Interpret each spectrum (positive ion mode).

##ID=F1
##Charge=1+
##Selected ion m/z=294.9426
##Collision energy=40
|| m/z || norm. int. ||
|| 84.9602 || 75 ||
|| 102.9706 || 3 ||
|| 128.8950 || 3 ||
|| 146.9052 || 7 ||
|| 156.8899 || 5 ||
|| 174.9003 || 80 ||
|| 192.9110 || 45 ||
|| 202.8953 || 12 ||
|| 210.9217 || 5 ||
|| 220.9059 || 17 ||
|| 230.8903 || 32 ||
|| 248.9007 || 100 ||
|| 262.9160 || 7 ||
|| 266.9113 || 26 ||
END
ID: Reads as inorganic or metal-containing ion. Estimated probability 0.80. tR 704 s.

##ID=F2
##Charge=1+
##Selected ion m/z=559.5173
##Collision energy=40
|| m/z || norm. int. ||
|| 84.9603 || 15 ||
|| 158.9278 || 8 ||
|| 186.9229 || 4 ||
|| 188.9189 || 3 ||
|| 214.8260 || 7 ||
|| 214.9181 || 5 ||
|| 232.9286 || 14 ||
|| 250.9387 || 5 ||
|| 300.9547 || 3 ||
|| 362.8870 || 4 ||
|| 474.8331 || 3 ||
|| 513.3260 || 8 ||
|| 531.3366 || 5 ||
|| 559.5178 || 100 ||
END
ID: Reads as inorganic or metal-containing ion. Estimated probability 0.80. tR 704 s.

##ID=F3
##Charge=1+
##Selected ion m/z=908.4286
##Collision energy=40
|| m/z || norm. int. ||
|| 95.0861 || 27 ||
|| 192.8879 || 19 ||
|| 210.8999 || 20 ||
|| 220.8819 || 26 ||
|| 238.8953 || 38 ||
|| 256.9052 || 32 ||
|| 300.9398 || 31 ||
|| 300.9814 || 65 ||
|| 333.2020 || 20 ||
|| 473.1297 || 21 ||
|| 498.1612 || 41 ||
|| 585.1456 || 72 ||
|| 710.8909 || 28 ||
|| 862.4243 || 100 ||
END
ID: Neutral losses: CH2O2 to 862.4243. By mass alone: 95.0861 C7H11+. The spectrum may be mixed. tR 704 s.

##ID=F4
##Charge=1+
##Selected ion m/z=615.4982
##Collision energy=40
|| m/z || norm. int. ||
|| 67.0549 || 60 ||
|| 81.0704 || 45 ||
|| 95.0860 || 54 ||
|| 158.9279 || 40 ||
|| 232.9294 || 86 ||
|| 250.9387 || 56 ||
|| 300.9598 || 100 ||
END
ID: Ion formula C39H67O5+; adduct and structure open. This scan alone may not settle the call. The spectrum may be mixed. tR 704 s.

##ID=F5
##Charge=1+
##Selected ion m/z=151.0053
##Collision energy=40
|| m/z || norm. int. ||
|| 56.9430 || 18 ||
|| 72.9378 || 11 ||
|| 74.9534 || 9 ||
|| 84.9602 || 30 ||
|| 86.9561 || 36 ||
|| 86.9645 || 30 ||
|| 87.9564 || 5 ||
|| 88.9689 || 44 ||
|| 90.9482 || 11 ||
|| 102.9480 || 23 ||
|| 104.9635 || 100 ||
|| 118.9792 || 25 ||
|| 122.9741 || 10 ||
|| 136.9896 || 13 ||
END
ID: Reads as inorganic or metal-containing ion. Estimated probability 0.80. tR 705 s.

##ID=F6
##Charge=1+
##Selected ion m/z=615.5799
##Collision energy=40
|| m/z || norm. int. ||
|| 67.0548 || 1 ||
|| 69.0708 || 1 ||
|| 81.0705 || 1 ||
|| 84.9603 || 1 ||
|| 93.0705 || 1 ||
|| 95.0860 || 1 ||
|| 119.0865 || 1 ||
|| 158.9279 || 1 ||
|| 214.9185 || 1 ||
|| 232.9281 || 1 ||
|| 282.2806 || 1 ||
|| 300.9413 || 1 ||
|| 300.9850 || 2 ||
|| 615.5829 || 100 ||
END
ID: Ion formula C38H76N2NaO2+; adduct and structure open. Another ion of the same compound would help confirm this. tR 705 s.

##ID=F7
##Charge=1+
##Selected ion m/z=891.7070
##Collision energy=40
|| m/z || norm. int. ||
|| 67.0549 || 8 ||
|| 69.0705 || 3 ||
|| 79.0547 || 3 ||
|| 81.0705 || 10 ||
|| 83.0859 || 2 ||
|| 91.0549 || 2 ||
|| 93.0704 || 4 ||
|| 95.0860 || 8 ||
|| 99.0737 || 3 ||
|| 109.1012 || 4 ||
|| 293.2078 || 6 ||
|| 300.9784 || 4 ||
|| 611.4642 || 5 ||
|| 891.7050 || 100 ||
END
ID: Ion C55H96NaO7+, likely [M+Na]+ of C55H96O7; structure open. Estimated probability 0.74. tR 705 s.
Annotated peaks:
  67.0549: C5H7+
  69.0705: C5H9+
  79.0547: C6H7+
  81.0705: C6H9+
  83.0859: C6H11+
  91.0549: C7H7+
  93.0704: C7H9+
  95.0860: C7H11+
  109.1012: C8H13+
  611.4642: C37H64NaO5+
  891.7050: C55H96NaO7+ (precursor)

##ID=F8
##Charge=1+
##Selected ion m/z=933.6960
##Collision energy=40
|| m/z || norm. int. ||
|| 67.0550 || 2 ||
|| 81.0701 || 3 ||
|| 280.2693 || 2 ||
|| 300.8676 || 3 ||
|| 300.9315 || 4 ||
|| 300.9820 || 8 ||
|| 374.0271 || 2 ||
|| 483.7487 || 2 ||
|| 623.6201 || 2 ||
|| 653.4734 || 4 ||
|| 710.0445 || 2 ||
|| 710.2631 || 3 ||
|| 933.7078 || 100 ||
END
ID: By mass alone: 81.0701 C6H9+, 67.0550 C5H7+. tR 705 s.

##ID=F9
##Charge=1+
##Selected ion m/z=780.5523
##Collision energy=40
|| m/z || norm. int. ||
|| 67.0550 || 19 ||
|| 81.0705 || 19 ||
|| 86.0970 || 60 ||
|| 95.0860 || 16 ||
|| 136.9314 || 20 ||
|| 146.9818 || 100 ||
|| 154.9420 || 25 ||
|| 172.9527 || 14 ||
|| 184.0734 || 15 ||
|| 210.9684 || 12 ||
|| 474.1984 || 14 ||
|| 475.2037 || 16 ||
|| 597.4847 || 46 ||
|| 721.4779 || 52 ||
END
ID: Ion C42H80NNaO8P+, likely [M+Na]+ of C42H80NO8P; structure open. Likely class: Glycerophospholipids. Estimated probability 0.86. tR 705 s.
Annotated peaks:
  67.0550: C5H7+
  81.0705: C6H9+
  86.0970: C5H12N+
  95.0860: C7H11+
  146.9818: C2H5NaO4P+
  721.4779: C39H71NaO8P+ (C3H9N lost)

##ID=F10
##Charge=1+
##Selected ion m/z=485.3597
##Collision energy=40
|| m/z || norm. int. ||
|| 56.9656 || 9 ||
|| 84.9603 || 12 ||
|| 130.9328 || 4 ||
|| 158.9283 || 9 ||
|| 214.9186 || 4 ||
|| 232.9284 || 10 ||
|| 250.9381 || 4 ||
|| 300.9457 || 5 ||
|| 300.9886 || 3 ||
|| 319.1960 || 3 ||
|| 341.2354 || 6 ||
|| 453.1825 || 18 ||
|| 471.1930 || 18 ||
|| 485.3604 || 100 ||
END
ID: Not annotated. tR 705 s.

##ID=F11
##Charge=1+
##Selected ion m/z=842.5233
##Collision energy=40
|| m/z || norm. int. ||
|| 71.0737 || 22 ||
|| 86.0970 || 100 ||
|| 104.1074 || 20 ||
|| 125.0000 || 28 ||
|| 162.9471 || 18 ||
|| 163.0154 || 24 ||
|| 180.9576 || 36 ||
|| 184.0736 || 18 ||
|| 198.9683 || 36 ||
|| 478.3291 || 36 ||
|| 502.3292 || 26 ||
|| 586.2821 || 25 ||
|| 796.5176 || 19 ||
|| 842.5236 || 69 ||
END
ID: By mass alone: 104.1074 C5H14NO+, 86.0970 C5H12N+. Commonly read as 104.1074 (choline), though other structures fit. tR 705 s.

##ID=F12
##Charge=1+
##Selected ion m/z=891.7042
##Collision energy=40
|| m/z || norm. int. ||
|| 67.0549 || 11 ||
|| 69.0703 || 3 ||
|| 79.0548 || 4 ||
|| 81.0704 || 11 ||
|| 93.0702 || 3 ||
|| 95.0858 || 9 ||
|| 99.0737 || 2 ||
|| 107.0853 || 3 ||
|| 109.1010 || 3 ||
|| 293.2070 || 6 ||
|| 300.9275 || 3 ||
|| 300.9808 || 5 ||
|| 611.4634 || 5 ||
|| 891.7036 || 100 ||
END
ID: Ion C55H96NaO7+, likely [M+Na]+ of C55H96O7; structure open. Estimated probability 0.74. tR 706 s.
Annotated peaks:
  67.0549: C5H7+
  69.0703: C5H9+
  79.0548: C6H7+
  81.0704: C6H9+
  93.0702: C7H9+
  95.0858: C7H11+
  107.0853: C8H11+
  109.1010: C8H13+
  891.7036: C55H96NaO7+ (precursor)

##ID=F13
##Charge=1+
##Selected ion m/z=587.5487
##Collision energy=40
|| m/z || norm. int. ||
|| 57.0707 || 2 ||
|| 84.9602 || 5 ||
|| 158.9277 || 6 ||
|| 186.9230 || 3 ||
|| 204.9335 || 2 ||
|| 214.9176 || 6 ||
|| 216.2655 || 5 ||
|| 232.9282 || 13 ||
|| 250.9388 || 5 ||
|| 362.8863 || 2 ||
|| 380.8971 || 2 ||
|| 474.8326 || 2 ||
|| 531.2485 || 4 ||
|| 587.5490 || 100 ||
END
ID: Reads as inorganic or metal-containing ion. Estimated probability 0.80. tR 706 s.

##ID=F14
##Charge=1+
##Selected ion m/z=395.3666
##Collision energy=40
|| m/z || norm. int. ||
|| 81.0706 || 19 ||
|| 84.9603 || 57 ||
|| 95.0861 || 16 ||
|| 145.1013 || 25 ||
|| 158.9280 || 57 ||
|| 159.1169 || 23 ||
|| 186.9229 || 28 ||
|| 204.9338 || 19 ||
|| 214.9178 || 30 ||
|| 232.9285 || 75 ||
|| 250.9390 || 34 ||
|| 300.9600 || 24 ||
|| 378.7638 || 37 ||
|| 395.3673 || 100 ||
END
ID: By mass alone: 159.1169 C12H15+, 145.1013 C11H13+, 95.0861 C7H11+, 81.0706 C6H9+. The spectrum may be mixed. tR 706 s.

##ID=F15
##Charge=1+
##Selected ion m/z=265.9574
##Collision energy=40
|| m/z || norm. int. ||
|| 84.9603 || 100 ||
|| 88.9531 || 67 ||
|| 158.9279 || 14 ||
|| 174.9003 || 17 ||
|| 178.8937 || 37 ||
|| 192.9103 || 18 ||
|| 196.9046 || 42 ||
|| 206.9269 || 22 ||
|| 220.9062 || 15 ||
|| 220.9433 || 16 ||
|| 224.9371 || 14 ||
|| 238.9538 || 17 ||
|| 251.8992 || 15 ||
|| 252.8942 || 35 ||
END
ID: Reads as inorganic or metal-containing ion. Estimated probability 0.80. tR 707 s.

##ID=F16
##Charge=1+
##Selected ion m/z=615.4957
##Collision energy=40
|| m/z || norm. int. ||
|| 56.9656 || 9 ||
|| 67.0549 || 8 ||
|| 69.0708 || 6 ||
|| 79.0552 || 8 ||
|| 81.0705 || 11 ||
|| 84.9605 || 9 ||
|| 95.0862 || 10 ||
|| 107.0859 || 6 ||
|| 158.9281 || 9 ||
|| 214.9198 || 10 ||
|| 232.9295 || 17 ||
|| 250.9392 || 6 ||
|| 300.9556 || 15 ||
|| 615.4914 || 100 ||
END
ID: Ion formula probably C39H67O5+. This scan alone may not settle the call. The spectrum may be mixed. tR 707 s.

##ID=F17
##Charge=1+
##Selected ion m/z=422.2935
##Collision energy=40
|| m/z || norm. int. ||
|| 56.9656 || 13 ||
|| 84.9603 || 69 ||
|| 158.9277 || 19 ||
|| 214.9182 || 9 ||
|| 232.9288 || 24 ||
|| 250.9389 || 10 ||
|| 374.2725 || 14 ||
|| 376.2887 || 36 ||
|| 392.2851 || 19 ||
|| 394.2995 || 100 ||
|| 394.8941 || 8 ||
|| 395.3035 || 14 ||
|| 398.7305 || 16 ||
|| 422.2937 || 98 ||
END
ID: Neutral losses: CO to 394.2995, CH2O to 392.2851, CH2O2 to 376.2887. tR 707 s.

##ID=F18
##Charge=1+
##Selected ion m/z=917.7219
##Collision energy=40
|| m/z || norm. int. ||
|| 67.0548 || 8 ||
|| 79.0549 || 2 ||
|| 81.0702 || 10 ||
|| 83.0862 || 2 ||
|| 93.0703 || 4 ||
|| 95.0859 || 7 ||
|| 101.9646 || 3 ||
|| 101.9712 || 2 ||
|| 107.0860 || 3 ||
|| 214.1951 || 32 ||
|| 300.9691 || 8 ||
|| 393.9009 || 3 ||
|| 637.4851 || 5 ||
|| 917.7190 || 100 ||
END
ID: Ion formula probably C57H98NaO7+. This scan alone may not settle the call. tR 708 s.

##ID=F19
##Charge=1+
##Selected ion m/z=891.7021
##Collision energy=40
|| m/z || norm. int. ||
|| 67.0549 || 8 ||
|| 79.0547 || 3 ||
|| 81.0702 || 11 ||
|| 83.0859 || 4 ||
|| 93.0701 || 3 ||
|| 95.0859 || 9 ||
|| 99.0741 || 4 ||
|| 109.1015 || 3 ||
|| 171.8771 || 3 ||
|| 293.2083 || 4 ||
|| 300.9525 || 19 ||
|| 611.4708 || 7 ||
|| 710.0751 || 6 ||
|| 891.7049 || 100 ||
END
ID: Ion formula probably C55H96NaO7+. This scan alone may not settle the call. Estimated probability 0.76. tR 708 s.
Annotated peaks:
  67.0549: C5H7+
  79.0547: C6H7+
  81.0702: C6H9+
  83.0859: C6H11+
  93.0701: C7H9+
  95.0859: C7H11+
  109.1015: C8H13+
  611.4708: C39H63O5+
  891.7049: C55H96NaO7+ (precursor)

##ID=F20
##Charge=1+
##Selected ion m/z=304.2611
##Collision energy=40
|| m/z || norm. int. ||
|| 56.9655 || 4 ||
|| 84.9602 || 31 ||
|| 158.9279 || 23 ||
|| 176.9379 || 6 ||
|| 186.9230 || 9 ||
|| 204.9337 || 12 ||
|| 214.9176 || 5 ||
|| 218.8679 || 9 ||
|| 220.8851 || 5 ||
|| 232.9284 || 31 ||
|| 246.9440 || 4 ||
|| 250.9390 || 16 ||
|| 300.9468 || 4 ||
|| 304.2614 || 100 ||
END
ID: Ion formula probably C18H35NNaO+. Another ion of the same compound would help confirm this. Some main peaks are unassigned, so the spectrum may be mixed. tR 709 s.

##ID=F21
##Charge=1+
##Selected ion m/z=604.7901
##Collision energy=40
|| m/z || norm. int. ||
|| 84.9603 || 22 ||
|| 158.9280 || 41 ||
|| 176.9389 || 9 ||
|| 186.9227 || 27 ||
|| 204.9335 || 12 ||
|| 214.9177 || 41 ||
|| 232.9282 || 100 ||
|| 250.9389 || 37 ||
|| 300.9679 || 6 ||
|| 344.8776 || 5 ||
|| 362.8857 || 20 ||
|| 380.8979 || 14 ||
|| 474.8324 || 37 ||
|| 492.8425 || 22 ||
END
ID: Reads as inorganic or metal-containing ion. Estimated probability 0.80. tR 709 s.

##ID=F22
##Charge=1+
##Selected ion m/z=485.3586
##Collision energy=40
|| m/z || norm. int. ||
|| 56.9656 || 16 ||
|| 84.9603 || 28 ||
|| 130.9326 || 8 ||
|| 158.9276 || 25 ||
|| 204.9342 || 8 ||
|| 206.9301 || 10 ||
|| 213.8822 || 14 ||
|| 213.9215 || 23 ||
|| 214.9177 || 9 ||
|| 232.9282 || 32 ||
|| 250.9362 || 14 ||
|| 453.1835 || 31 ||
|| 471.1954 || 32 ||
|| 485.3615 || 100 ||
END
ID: No annotation. tR 709 s.

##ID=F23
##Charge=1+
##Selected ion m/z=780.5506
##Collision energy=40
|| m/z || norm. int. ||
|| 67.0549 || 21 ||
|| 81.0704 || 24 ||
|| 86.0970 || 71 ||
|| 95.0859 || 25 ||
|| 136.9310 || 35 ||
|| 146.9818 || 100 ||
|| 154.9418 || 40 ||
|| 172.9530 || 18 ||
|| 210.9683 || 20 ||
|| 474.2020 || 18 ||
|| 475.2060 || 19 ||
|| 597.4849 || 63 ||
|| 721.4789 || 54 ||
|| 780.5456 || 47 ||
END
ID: Ion C42H80NNaO8P+, likely [M+Na]+ of C42H80NO8P; structure open. Likely class: Glycerophospholipids. Estimated probability 0.85. tR 710 s.
Annotated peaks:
  67.0549: C5H7+
  81.0704: C6H9+
  86.0970: C5H12N+
  95.0859: C7H11+
  146.9818: C2H5NaO4P+
  721.4789: C39H71NaO8P+ (C3H9N lost)
  780.5456: C42H80NNaO8P+ (precursor)

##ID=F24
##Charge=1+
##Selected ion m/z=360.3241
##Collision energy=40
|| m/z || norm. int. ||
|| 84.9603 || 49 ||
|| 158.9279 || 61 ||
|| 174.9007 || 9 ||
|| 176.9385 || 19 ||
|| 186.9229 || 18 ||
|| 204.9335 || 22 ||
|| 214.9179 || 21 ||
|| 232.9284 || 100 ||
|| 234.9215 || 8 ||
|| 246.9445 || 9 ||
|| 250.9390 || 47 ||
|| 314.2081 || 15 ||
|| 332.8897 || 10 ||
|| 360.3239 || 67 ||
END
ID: Ion formula C22H43NNaO+; adduct and structure open. Another ion of the same compound would help confirm this. Some main peaks are unassigned, so the spectrum may be mixed. The spectrum may be mixed. tR 710 s.

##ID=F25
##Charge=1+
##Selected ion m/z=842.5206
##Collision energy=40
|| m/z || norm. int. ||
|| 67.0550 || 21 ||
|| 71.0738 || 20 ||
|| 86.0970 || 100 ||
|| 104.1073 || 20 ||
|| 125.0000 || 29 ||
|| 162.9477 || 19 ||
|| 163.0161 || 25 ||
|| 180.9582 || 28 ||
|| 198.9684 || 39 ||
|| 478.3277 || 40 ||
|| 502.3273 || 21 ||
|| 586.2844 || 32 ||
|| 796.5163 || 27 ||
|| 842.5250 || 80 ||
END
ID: Neutral losses: CH2O2 to 796.5163. By mass alone: 104.1073 C5H14NO+, 86.0970 C5H12N+, 67.0550 C5H7+. Commonly read as 104.1073 (choline), though other structures fit. tR 710 s.

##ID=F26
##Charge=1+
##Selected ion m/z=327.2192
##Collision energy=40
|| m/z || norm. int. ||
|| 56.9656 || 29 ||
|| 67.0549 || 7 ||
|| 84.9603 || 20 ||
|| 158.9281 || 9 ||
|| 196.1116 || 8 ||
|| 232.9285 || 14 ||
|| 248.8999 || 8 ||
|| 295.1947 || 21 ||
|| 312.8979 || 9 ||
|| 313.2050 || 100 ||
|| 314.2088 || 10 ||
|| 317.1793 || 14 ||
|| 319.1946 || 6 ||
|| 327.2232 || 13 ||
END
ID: By mass alone: 67.0549 C5H7+. The spectrum may be mixed. tR 710 s.

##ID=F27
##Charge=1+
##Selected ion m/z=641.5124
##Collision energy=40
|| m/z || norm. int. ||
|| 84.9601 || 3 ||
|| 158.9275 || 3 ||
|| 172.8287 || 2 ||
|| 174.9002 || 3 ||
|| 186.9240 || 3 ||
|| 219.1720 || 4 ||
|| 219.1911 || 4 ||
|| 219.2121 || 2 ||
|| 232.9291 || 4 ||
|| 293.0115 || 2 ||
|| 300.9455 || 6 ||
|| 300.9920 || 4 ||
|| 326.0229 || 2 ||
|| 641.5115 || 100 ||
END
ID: Ion formula probably C39H70NaO5+. This scan alone may not settle the call. tR 710 s.

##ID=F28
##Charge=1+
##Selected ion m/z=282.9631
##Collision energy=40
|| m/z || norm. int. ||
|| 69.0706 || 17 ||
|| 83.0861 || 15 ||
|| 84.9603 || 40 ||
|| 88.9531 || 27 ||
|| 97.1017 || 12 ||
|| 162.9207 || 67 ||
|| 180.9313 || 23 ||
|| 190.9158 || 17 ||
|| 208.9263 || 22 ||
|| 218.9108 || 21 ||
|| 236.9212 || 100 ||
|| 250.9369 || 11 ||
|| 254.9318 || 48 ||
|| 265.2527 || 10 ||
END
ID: Neutral losses: C2H4 to 254.9318, C2H6O to 236.9212. By mass alone: 69.0706 C5H9+. The spectrum may be mixed. tR 710 s.

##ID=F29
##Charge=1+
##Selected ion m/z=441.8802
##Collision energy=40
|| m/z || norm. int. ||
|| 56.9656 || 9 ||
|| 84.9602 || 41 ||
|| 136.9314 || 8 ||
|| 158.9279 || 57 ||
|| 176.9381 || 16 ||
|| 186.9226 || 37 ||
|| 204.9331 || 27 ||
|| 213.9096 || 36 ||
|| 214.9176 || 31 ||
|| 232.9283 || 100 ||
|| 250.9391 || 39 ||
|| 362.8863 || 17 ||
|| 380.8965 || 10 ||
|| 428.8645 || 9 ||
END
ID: Reads as inorganic or metal-containing ion. Estimated probability 0.80. tR 710 s.

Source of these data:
Organism or sample type: Triticum aestivum
MS platform: Thermo Q Exactive HF-X Orbitrap
Sample metadata: strain: Zhoumai 22; method: positive polarity, C18; extract: 80% methanol; material: grain; chromatography: Reversed phase; Thermo Hypersil GOLD C18 (100 x 2.1mm, 1.9um); sample source: wheat grains
Dataset: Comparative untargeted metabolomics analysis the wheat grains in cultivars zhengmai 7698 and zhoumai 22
